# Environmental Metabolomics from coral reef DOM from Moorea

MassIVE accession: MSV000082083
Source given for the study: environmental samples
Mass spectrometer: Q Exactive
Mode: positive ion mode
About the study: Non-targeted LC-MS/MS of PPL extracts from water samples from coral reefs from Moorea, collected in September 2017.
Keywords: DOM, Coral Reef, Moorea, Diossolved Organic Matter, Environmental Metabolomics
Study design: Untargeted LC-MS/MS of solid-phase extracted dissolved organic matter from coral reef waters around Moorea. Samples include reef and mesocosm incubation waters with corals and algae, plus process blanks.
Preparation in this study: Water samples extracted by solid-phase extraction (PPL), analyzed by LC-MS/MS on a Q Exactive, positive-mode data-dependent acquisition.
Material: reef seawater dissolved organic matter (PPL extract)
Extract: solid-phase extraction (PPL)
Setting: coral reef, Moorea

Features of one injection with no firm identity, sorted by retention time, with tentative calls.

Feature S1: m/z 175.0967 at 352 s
83.0493 19 C5H7O+ loss of C3H8O3
97.0648 15 C6H9O+ loss of C2H6O3
111.0441 97 C6H7O2+ loss of C2H8O2
115.0754 100 C6H11O2+ loss of C2H4O2
129.0546 49 C6H9O3+ loss of C2H6O
143.0703 33 C7H11O3+ loss of CH4O
161.0809 24 C7H13O4+ loss of CH2
What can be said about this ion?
Likely Dimethyl adipate, COC(=O)CCCCC(=O)OC (C8H14O4, [M+H]+). (p = 0.75).
Ranked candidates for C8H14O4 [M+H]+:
- Dimethyl adipate, COC(=O)CCCCC(=O)OC 0.75
- something else 0.25

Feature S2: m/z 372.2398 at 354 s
82.0654 12 C5H8N+
86.0966 50 C5H12N+
99.0918 100 C5H11N2+
141.1136 19 C6H13N4+
204.1386 28 C13H18NO+
232.1335 7 C14H18NO2+
277.1076 7
291.1234 5
305.1024 4
309.1339 6
319.1544 6
323.1129 6
323.1500 4
330.2177 10 C19H28N3O2+ loss of CH2N2
337.1285 9
337.1655 8
355.1390 6
372.2415 98 C20H30N5O2+ precursor
Identity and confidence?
Tentative composition C20H30N5O2+. (p = 0.52)

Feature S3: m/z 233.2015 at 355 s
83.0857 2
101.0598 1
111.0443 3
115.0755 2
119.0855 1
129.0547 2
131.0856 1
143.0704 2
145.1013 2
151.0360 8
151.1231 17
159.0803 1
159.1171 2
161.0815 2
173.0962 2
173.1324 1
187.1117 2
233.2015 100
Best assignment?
Low-mass fragments fit 173.1324 C13H17+, 159.1171 C12H15+, 151.1231 C9H15N2+, 145.1013 C11H13+, 131.0856 C10H11+, 119.0855 C9H11+, 83.0857 C6H11+. No confident formula. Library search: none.

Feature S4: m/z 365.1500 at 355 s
171.1168 2
179.0198 1
199.1121 1
241.1216 2 C16H17O2+
259.1319 2
287.1271 2 C17H19O4+ loss of C4H2N2
301.1430 2
305.1383 1
319.1540 1
321.1235 2 C19H17N2O3+ loss of C2H4O
329.1379 1
331.1078 6 C20H15N2O3+ loss of CH6O
335.1030 7 C19H15N2O4+ loss of C2H6
347.1498 3
347.1873 1
349.1188 14 C20H17N2O4+ loss of CH4
350.1266 38 C20H18N2O4+•
365.1507 100 C21H21N2O4+ precursor
Best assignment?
Likely formula C21H20N2O4 ([M+H]+, ion C21H21N2O4+). (p = 0.84)

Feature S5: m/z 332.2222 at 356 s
99.0441 8 C5H7O2+
107.0855 4 C8H11+
162.1280 6 C11H16N+
177.0912 5 C11H13O2+
191.1065 5 C12H15O2+
205.0860 5 C12H13O3+
219.1015 5 C13H15O3+
223.0964 4
237.1121 7
247.0964 4
255.1227 7
265.1069 7
269.1389 4
283.1169 8
288.2323 7 C19H30NO+ loss of CO2
297.1331 8
315.1424 4
332.2221 100 C20H30NO3+ precursor
Best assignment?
The ion is C20H30NO3+. A better scan would help confirm this. (p = 0.95)

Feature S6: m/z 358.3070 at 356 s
85.0285 3
98.0601 6 C5H8NO+
99.0441 5 C5H7O2+
100.0758 7 C5H10NO+
114.0915 5 C6H12NO+
210.1855 29 C13H24NO+
228.1961 73 C13H26NO2+
245.1173 3
263.1278 3
277.1435 3
291.1228 3
295.1535 2
305.1382 3
309.1335 3
323.1490 5
340.2961 5 C19H38N3O2+ loss of H2O
341.1592 3
358.3069 100 C19H40N3O3+ precursor
What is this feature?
Tentative composition C19H40N3O3+. (p = 0.52)

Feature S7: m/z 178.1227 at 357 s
79.0544 1
105.0699 100 C8H9+ loss of C3H7NO
122.0964 56 C8H12N+ loss of C3H4O
178.1227 11 C11H16NO+ precursor
Identity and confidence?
Likely formula C11H15NO ([M+H]+, ion C11H16NO+). (p = 0.84).
Ranked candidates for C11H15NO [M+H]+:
- N-Phenethylpropionamide, CCC(=O)NCCc1ccccc1 0.31
- something else 0.69

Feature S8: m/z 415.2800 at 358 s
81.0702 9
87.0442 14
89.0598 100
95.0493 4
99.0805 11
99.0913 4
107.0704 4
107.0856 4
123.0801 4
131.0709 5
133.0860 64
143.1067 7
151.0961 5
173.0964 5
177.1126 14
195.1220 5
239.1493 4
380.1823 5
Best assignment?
Low-mass fragments fit 143.1067 C8H15O2+, 133.0860 C6H13O3+, 99.0805 C6H11O+, 89.0598 C4H9O2+, 87.0442 C4H7O2+, 81.0702 C6H9+. Possible markers: 133.0860 (polyethylene glycol unit), 89.0598 (polyethylene glycol unit). Formula candidates: C21H39N2O6+, score 0.50. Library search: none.

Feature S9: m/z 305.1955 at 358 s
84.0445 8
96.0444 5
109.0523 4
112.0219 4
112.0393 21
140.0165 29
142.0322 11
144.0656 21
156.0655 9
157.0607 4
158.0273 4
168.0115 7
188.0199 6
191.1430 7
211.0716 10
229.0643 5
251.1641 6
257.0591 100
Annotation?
The ion is C15H29O6+. A better scan would help confirm this. Much of the strong signal is not assigned to this ion.

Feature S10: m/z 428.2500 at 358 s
89.0598 6 C4H9O2+
101.0598 45 C5H9O2+
117.0547 100 C5H9O3+
133.0860 3
161.0811 11 C7H13O4+
287.1272 3
315.1216 3
333.1323 4
347.1480 4
351.1430 3
361.1271 4
365.1586 4
375.1415 3
375.1803 3
379.1377 5
393.1526 7
411.1636 4
428.2447 4 C18H38NO10+ precursor
Which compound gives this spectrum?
Tentative composition C18H38NO10+. A better scan would help confirm this. (p = 0.70)

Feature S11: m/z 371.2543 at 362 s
119.0855 5 C9H11+
145.1014 6 C11H13+
161.0965 5 C11H13O+
173.0957 6 C12H13O+
177.0911 5 C11H13O2+
191.1067 6 C12H15O2+
215.1067 6
233.1165 6
261.1121 5
275.1285 6
278.1750 13 C16H24NO3+ loss of C3H11NO2
292.0910 8
303.1235 6
310.2013 15 C17H28NO4+ loss of C2H7NO
336.1518 9
353.2433 6 C19H33N2O4+ loss of H2O
354.1615 7
371.2556 100 C19H35N2O5+ precursor
What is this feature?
Tentative composition C19H35N2O5+. (p = 0.54)

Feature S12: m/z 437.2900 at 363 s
81.0702 11 C6H9+
87.0443 17 C4H7O2+
89.0599 100
99.0805 12 C6H11O+
119.0859 9 C9H11+
121.0650 9 C8H9O+
133.0861 69
177.1126 16
227.1074 9 C15H15O2+
239.1452 9
253.1239 9
295.1328 10
299.1276 8
341.1396 9
359.1501 10
387.1434 8
405.1598 12
419.1668 16
Best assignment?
Tentative composition C25H41O6+. (p = 0.66)

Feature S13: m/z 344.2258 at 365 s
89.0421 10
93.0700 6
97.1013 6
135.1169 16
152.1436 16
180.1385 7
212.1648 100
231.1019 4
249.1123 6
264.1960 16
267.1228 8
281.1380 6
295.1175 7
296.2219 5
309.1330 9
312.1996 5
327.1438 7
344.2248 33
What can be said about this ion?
Low-mass fragments fit 152.1436 C10H18N+, 135.1169 C10H15+, 97.1013 C7H13+, 93.0700 C7H9+. Formula candidates: C18H34NO3S+, score 0.49. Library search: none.

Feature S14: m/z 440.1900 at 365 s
285.1125 26
299.1276 33 C18H19O4+
317.1386 29 C18H21O5+
327.1225 30 C19H19O5+
327.1598 26 C20H23O4+
341.1758 24
345.1336 50 C19H21O6+ loss of C2H9NO3
359.1489 53 C20H23O6+ loss of CH7NO3
359.1872 29
363.1445 32 C19H23O7+ loss of C2H7NO2
373.1247 32
377.1587 42 C20H25O7+ loss of CH5NO2
387.1381 39
387.1876 30
391.1373 43
405.1500 100
405.1935 33
423.1607 50
Annotation?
Likely formula C21H26O9 ([M+NH4]+, ion C21H30NO9+). (p = 0.98)

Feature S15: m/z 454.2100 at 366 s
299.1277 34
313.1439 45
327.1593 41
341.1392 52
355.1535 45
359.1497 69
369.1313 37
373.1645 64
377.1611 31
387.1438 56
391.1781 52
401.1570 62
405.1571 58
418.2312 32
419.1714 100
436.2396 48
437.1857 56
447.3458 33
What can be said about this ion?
No confident formula. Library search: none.

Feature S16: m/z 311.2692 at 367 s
79.0544 6 C6H7+
81.0701 7 C6H9+
86.0602 17 C4H8NO+
93.0700 9 C7H9+
101.0598 5 C5H9O2+
107.0857 11 C8H11+
141.0912 14 C8H13O2+
142.0945 20
145.1012 6 C11H13+
149.1326 5 C11H17+
173.0961 6
205.1225 6
219.1019 7
233.1170 8
234.1852 6 C15H24NO+ loss of C3H11NO
252.1960 100 C15H26NO2+ loss of C3H9N
279.1224 8
293.1380 6
Which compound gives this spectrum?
The ion is C18H35N2O2+. A better scan would help confirm this. (p = 0.97)

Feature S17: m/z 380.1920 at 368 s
87.0442 100 C4H7O2+
105.0547 28 C4H9O3+
155.0705 98 C8H11O3+
173.0811 49 C8H13O4+
191.0916 39 C8H15O5+
241.1065 9
259.1176 22 C12H19O6+
277.1281 9 C12H21O7+
317.1760 2
327.1255 2
327.1565 2
334.1680 2
345.1349 5
345.1744 5
348.1464 3
362.1599 2
363.1449 6
363.1809 5
Best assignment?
Likely CC(O)CC(=O)OC(C)CC(=O)OC(C)CC(=O)OC(C)CC(=O)O (C16H26O9, [M+NH4]+). (p = 0.71).
Ranked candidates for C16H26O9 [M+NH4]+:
- CC(O)CC(=O)OC(C)CC(=O)OC(C)CC(=O)OC(C)CC(=O)O 0.71
- something else 0.29

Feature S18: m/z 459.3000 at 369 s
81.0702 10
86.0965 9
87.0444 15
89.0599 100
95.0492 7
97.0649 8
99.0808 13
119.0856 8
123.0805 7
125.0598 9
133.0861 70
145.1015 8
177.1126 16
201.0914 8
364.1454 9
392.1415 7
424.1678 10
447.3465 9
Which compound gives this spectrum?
Low-mass fragments fit 145.1015 C11H13+, 133.0861 C6H13O3+, 125.0598 C7H9O2+, 123.0805 C8H11O+, 119.0856 C9H11+, 99.0808 C6H11O+, 97.0649 C6H9O+, 95.0492 C6H7O+, 89.0599 C4H9O2+, 87.0444 C4H7O2+, 86.0965 C5H12N+, 81.0702 C6H9+. Possible markers: 133.0861 (polyethylene glycol unit), 89.0599 (polyethylene glycol unit). No confident formula. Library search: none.

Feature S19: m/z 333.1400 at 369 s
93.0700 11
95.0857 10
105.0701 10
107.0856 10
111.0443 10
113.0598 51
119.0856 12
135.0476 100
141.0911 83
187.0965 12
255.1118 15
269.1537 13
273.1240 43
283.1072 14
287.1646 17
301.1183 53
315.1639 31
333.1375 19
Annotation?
Likely metal adduct ion. (p = 0.58)

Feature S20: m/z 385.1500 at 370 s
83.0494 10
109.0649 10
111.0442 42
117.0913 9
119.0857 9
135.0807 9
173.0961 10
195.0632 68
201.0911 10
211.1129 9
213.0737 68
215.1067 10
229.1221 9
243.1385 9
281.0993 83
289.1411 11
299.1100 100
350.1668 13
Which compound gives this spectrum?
Low-mass fragments fit 135.0807 C9H11O+, 119.0857 C9H11+, 117.0913 C6H13O2+, 111.0442 C6H7O2+, 109.0649 C7H9O+, 83.0494 C5H7O+. No confident formula. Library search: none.

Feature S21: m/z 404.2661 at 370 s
85.0286 28 C4H5O2+
86.0966 28 C5H12N+
99.0443 35 C5H7O2+
99.0918 75 C5H11N2+
204.1388 21 C13H18NO+
231.1017 16 C14H15O3+
259.0968 16
291.1229 22
295.1181 19
309.1331 28
319.1175 17
323.1495 19
330.2169 21 C19H28N3O2+ loss of C2H6N2O
337.1280 30
355.1389 28
369.1551 25
372.1446 24
372.2399 100 C20H30N5O2+ loss of CH4O
Identity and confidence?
Tentative composition C21H34N5O3+. (p = 0.80)

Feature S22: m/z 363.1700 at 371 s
87.0442 100 C4H7O2+
105.0547 23 C4H9O3+
149.0745 3
155.0705 53 C8H11O3+
156.1022 12 C8H14NO2+
173.0811 28
191.0916 16
233.1325 9 C18H17+
241.1040 2
257.0919 2
257.1178 2
259.1168 5
285.1486 2
299.1638 2
317.1389 2
317.1754 2
327.1591 2
345.1809 6
What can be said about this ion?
Tentative composition C22H23N2O3+. (p = 0.53)

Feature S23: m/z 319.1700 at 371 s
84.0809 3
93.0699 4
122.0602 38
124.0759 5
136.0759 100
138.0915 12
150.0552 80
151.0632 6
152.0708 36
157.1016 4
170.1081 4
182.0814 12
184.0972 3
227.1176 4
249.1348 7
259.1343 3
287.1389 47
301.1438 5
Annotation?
Low-mass fragments fit 138.0915 C8H12NO+. No confident formula. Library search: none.

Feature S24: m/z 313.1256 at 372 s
93.0699 1
100.0757 1
107.0857 1
127.0366 2 C4H8NaO3+
209.0787 30 C9H14NaO4+
213.0735 22 C8H14NaO5+
269.0993 1
313.1255 100 C13H22NaO7+ precursor
What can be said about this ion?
Tentatively COC(=O)CC(C)OC(=O)CC(C)OC(=O)CC(C)O (C13H22O7, [M+Na]+). (p = 0.61).
Ranked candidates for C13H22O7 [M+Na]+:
- COC(=O)CC(C)OC(=O)CC(C)OC(=O)CC(C)O 0.61
- something else 0.39

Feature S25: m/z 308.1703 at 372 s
87.0441 80 C4H7O2+
101.0597 100 C5H9O2+
105.0546 5 C4H9O3+
119.0703 96 C5H11O3+
155.0703 46 C8H11O3+
173.0809 33 C8H13O4+
187.0965 12 C9H15O4+
191.0913 5 C8H15O5+
205.1071 30 C9H17O5+
259.1174 3
291.1436 3
What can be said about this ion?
Tentatively COC(=O)CC(C)OC(=O)CC(C)OC(=O)CC(C)O (C13H22O7, [M+NH4]+). Class: Carboxylic acids and derivatives. (p = 0.51).
Ranked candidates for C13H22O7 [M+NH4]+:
- COC(=O)CC(C)OC(=O)CC(C)OC(=O)CC(C)O 0.51
- something else 0.49
